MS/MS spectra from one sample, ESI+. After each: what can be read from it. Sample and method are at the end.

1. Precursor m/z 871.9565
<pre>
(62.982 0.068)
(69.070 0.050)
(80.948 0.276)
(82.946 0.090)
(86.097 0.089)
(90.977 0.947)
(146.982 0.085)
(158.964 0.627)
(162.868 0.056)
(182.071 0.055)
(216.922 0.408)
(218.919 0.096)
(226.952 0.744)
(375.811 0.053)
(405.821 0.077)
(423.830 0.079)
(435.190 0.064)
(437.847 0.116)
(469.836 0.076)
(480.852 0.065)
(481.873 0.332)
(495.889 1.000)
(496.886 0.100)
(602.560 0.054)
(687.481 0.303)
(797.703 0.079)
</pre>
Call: Low-mass fragments fit 86.097 C5H12N+, 69.070 C5H9+. No formula scored well. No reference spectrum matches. Elutes at 4494 s.

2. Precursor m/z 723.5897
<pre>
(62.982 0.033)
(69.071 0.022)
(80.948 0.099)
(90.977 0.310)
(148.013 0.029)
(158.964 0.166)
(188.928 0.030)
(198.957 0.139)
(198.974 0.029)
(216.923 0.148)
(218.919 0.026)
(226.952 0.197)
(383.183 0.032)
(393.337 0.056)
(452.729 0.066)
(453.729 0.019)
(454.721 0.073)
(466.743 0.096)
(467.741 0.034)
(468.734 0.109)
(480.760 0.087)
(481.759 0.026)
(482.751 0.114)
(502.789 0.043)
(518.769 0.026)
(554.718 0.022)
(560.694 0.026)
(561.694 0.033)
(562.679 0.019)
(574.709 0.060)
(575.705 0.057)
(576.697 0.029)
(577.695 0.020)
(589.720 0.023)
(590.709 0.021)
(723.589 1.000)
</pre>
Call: Low-mass fragments fit 69.071 C5H9+. No formula scored well. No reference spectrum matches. Elutes at 4514 s.

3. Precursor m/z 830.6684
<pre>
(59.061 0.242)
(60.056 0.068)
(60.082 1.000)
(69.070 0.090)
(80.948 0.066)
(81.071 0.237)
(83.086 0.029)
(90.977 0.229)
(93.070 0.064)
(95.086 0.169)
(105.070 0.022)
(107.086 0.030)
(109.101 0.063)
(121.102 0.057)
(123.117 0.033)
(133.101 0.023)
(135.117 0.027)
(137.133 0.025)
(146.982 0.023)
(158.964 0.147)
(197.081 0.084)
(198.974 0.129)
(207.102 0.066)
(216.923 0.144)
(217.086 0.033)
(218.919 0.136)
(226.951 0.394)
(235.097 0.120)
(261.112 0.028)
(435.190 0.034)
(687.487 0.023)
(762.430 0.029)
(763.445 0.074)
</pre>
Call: Low-mass fragments fit 121.102 C9H13+, 109.101 C8H13+, 95.086 C7H11+, 93.070 C7H9+, 81.071 C6H9+, 69.070 C5H9+, 60.082 C3H10N+, 59.061 C2H7N2+. No formula scored well. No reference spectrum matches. Elutes at 4478 s.

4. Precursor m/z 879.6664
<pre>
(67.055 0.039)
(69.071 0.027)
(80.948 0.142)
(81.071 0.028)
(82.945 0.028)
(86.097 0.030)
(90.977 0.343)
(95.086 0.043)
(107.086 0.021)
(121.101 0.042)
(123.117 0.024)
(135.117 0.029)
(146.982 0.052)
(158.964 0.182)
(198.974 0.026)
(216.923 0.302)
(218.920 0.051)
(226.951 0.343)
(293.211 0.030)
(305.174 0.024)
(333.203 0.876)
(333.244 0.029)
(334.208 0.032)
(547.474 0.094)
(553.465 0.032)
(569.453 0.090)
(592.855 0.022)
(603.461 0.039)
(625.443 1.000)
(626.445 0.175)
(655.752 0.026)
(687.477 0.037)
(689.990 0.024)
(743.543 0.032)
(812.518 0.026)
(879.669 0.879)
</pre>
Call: Ion formula probably C53H92NaO8+. Elutes at 4474 s.

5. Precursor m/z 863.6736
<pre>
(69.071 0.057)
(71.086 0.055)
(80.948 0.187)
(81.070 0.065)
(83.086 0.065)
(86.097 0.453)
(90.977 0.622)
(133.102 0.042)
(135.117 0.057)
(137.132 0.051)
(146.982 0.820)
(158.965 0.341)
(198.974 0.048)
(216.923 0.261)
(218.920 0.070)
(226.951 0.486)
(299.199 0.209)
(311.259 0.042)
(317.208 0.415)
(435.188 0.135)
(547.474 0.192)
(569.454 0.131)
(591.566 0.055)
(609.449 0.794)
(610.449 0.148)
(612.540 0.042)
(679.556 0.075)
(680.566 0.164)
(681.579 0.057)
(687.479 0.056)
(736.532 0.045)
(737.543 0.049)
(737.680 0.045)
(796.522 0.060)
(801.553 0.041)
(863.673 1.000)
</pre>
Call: Low-mass fragments fit 137.132 C10H17+, 135.117 C10H15+, 133.102 C10H13+, 86.097 C5H12N+, 83.086 C6H11+, 81.070 C6H9+, 71.086 C5H11+, 69.071 C5H9+. No formula scored well. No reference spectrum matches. Elutes at 4492 s.

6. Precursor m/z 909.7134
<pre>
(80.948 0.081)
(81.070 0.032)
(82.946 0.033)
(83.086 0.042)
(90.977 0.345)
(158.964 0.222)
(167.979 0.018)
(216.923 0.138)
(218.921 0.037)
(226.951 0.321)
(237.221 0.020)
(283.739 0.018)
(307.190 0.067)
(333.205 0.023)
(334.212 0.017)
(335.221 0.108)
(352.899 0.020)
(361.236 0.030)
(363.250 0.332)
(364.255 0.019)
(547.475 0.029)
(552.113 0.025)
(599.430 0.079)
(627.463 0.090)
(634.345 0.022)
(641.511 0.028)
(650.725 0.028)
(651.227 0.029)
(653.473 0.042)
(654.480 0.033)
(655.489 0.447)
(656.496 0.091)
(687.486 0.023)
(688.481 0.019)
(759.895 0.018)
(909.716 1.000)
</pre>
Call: Low-mass fragments fit 83.086 C6H11+, 81.070 C6H9+. No formula scored well. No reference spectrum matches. Elutes at 4509 s.

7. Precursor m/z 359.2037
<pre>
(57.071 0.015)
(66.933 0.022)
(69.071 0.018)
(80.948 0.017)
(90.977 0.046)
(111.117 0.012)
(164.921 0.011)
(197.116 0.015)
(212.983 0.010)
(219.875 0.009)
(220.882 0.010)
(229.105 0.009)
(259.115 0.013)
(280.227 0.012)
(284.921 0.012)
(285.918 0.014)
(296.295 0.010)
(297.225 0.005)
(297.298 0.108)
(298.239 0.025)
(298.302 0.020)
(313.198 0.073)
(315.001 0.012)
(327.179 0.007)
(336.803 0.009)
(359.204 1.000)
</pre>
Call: Low-mass fragments fit 111.117 C8H15+, 69.071 C5H9+, 57.071 C4H9+. No formula scored well. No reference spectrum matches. Elutes at 4497 s.

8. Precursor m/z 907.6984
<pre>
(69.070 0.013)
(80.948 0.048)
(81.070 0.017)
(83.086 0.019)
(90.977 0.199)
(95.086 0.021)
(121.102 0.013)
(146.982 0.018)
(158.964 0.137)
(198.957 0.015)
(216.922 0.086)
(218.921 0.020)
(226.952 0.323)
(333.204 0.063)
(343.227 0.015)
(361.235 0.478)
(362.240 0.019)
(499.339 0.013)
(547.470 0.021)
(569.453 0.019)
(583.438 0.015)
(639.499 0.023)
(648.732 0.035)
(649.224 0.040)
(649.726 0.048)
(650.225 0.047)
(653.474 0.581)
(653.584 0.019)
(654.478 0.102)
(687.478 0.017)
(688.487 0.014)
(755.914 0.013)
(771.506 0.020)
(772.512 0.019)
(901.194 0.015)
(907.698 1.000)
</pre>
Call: Ion formula probably C55H96NaO8+. Elutes at 4474 s.

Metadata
Organism: Bathymodiolus azoricus
Acquired on: Q Exactive
Preparation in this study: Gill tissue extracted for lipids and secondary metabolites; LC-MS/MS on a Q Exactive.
Run details: material: gill tissue
Data set: Bathymodiolus comp
Tags: metabolomics
Repository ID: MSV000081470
